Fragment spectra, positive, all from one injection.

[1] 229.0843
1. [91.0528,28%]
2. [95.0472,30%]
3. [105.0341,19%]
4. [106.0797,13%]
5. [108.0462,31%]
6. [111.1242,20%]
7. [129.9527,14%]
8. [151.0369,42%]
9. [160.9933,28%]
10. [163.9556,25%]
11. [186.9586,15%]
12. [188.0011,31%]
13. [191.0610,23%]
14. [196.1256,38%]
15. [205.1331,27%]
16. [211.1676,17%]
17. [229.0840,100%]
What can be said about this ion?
Tentative composition C14H13O3+. This scan alone may not settle the call. Some main peaks are unassigned, so the spectrum may be mixed. Retention 1.2 min.

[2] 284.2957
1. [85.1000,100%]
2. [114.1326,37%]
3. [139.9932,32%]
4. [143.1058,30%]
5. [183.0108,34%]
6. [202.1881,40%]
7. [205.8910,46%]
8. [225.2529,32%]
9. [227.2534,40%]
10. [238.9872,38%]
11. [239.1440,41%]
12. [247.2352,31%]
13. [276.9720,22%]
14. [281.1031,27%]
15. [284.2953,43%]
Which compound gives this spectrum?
Tentative composition C18H38NO+. Some main peaks are unassigned, so the spectrum may be mixed. Retention 1.6 min.

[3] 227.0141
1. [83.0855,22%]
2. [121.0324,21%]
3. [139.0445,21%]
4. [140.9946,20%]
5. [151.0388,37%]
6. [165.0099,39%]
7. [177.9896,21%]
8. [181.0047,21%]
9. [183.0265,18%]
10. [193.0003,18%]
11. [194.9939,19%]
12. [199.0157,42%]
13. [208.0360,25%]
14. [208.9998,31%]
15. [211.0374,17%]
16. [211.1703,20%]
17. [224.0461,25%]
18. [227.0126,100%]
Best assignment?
Tentative formulas, best first: C8H7N2O4S+ (score 0.09, explains 26%). Retention 3.1 min.

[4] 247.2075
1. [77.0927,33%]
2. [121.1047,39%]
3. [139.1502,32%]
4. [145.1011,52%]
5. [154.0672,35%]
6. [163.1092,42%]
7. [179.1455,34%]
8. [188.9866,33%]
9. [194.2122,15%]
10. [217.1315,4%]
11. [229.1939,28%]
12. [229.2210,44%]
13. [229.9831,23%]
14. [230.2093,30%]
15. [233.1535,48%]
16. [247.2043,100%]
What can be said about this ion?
Tentative composition C17H27O+. This scan alone may not settle the call. Some main peaks are unassigned, so the spectrum may be mixed. Retention 1.2 min.

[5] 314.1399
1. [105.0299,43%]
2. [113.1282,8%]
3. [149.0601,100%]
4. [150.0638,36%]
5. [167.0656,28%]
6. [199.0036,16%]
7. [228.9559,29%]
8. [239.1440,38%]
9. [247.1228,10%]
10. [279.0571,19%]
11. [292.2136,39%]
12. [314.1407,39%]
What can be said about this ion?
Tentative composition C18H20NO4+. Retention 1.5 min.

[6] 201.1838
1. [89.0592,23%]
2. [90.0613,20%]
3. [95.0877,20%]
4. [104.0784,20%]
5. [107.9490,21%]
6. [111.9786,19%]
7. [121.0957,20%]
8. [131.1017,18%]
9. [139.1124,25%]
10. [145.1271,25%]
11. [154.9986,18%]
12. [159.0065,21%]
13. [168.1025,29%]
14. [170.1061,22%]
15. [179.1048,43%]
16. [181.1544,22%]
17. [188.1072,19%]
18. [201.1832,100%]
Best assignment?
Tentative composition C12H25O2+. This scan alone may not settle the call. Some main peaks are unassigned, so the spectrum may be mixed. Retention 2.0 min.

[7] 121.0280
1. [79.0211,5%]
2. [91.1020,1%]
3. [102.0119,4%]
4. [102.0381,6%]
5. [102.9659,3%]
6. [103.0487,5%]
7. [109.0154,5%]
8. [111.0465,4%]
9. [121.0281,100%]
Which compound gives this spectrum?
Tentative composition C7H5O2+. This ion alone may not settle the call. Retention 3.1 min.

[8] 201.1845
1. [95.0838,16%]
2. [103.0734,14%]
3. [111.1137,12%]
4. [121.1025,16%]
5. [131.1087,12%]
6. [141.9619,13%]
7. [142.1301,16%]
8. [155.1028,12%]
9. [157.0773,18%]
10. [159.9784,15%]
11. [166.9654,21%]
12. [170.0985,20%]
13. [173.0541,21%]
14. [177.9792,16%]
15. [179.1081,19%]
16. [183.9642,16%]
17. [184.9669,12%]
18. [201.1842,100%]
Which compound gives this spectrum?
Tentative composition C12H25O2+. This scan alone may not settle the call. Some main peaks are unassigned, so the spectrum may be mixed. Retention 3.2 min.

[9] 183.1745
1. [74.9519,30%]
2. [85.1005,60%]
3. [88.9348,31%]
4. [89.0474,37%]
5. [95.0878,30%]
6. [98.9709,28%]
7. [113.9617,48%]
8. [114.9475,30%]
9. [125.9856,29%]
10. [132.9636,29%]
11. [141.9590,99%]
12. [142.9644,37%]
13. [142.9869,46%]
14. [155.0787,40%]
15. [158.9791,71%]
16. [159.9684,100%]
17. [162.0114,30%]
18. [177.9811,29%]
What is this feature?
Tentative composition C12H23O+. Some main peaks are unassigned, so the spectrum may be mixed. Retention 1.9 min.

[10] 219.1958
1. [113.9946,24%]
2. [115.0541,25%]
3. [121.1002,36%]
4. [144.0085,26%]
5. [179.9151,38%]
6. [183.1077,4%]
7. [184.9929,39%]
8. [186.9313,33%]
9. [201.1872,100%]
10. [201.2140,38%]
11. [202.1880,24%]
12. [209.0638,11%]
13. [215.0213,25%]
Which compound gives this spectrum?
Tentative composition C12H27O3+. This scan alone may not settle the call. Some main peaks are unassigned, so the spectrum may be mixed. Retention 2.1 min.

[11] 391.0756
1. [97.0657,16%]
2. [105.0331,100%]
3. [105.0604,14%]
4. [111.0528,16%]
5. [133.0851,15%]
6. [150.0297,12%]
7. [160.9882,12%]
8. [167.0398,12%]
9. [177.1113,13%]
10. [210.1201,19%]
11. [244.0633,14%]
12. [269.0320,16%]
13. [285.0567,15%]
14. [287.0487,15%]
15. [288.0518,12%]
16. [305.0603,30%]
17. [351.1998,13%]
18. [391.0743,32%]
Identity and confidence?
Low-mass fragments fit 97.0657 C6H9O+. Retention 3.0 min.

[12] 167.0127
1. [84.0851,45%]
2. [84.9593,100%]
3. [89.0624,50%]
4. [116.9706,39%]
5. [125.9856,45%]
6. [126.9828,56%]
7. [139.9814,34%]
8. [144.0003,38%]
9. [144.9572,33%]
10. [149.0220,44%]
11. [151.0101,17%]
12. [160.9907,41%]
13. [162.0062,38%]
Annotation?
Probably not a sample metabolite as such: calcium adduct ion, CaC5H7N2O2+. This scan alone may not settle the call. Retention 2.0 min.

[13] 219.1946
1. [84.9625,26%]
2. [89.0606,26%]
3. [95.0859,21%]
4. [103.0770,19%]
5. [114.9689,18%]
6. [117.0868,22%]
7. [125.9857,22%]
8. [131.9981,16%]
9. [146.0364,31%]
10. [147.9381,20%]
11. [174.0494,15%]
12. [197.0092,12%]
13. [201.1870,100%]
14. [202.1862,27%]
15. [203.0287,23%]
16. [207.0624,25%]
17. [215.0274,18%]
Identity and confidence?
Tentative composition C12H27O3+. This scan alone may not settle the call. Some main peaks are unassigned, so the spectrum may be mixed. Retention 1.3 min.

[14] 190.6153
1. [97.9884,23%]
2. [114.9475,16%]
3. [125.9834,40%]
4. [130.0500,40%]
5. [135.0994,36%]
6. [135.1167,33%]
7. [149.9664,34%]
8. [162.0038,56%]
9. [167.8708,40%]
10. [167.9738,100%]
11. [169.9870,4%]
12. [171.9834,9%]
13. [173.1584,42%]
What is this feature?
No confident match or formula. Retention 1.5 min.

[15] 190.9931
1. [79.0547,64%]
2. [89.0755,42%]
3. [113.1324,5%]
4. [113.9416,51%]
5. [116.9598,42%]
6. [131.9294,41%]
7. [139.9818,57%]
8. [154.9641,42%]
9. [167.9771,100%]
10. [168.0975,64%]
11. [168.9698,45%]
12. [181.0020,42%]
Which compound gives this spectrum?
Not annotated. Retention 1.7 min.

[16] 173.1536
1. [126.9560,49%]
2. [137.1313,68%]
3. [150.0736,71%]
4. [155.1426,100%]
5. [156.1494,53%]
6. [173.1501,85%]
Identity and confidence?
C10H21O2+; most likely C10H20O2 as [M+H]+. No structure assigned. Retention 2.6 min.
Annotated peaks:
m/z 155.1426 C10H19O+ (loss of H2O)
m/z 137.1313 C10H17+ (loss of 2 H2O)
Structure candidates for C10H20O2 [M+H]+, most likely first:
Terpin, CC1(O)CCC(C(C)(C)O)CC1 (0.32)
2,3,3,4,6-pentamethyloxan-4-ol, CC1CC(C)(O)C(C)(C)C(C)O1 (0.05)
not listed (0.63)

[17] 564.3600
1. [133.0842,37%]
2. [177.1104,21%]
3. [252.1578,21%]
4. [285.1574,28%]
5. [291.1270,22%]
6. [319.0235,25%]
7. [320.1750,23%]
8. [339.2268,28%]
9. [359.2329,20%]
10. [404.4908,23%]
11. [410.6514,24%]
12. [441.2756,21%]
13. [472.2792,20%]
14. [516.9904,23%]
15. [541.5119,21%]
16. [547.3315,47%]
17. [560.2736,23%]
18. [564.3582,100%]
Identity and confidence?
Tentative composition C24H54NO13+. This scan alone may not settle the call. Retention 2.9 min.

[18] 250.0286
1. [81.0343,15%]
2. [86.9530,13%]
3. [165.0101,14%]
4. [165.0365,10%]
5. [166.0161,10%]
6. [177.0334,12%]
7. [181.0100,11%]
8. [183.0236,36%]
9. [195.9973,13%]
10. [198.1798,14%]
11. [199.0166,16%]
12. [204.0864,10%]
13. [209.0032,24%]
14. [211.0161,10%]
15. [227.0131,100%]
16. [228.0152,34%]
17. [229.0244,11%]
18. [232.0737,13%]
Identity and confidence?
Precursor loses 3 H2O to 195.9973. Low-mass fragments fit 81.0343 C5H5O+. Retention 3.1 min.

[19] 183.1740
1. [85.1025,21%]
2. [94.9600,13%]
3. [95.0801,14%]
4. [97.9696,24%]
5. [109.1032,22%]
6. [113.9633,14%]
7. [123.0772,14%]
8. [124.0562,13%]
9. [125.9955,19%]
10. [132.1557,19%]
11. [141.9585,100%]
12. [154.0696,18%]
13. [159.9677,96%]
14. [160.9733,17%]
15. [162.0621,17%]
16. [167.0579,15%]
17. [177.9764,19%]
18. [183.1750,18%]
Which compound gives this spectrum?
Low-mass fragments fit 85.1025 C6H13+. Retention 1.0 min.

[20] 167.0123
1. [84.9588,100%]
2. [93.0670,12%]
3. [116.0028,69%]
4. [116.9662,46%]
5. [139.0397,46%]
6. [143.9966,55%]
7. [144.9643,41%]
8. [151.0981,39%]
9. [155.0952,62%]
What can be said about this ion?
Reads as inorganic or metal-containing ion. This scan alone may not settle the call. Retention 2.4 min.

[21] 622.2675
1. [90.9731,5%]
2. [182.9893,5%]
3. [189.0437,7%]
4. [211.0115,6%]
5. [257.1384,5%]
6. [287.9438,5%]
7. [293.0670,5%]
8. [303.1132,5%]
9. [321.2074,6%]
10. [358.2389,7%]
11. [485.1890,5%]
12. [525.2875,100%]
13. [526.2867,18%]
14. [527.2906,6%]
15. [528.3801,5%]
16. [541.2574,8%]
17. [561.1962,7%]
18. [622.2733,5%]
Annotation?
Tentative formulas, best first: C31H44NO10S+ (score 0.24, explains 88%). Retention 2.7 min.

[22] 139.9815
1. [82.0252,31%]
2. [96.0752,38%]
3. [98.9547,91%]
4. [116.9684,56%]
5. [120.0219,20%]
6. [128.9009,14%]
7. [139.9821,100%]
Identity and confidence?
Reads as inorganic or metal-containing ion. This scan alone may not settle the call. Retention 2.3 min.

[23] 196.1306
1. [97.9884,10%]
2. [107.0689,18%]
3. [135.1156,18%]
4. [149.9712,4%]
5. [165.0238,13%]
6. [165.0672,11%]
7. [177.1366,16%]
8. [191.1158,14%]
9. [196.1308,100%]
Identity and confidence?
Tentative composition C9H19NNaO2+. This ion alone may not settle the call. Retention 2.9 min.

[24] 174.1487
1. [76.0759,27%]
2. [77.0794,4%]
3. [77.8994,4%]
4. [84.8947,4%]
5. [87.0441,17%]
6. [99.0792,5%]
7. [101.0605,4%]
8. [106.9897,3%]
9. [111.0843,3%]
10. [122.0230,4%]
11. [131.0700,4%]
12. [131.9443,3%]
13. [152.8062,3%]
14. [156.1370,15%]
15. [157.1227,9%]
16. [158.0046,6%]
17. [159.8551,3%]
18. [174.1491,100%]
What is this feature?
C9H20NO2+; most likely C9H19NO2 as [M+H]+. No structure assigned. Retention 2.9 min.
Annotated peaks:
m/z 174.1491 C9H20NO2+ (precursor)
m/z 157.1227 C9H17O2+ (loss of NH3)
m/z 156.1370 C9H18NO+ (loss of H2O)
m/z 101.0605 C5H9O2+ (loss of C4H11N)
m/z 99.0792 C6H11O+ (loss of C3H9NO)
m/z 87.0441 C4H7O2+ (loss of C5H13N)
m/z 76.0759 C3H10NO+ (loss of C6H10O)

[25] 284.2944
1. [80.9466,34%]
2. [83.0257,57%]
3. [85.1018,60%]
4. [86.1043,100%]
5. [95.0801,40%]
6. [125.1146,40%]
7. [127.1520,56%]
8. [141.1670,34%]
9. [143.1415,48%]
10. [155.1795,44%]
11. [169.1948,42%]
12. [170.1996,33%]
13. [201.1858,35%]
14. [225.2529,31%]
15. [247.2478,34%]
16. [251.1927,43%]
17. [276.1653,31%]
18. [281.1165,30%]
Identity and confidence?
Tentative composition C18H38NO+. Some main peaks are unassigned, so the spectrum may be mixed. Retention 2.1 min.

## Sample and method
Study organism: Homo sapiens
Mass spectrometer: maXis
Method: UPLC-Q-TOF maXis positive mode
Material: personal beauty product
Dataset: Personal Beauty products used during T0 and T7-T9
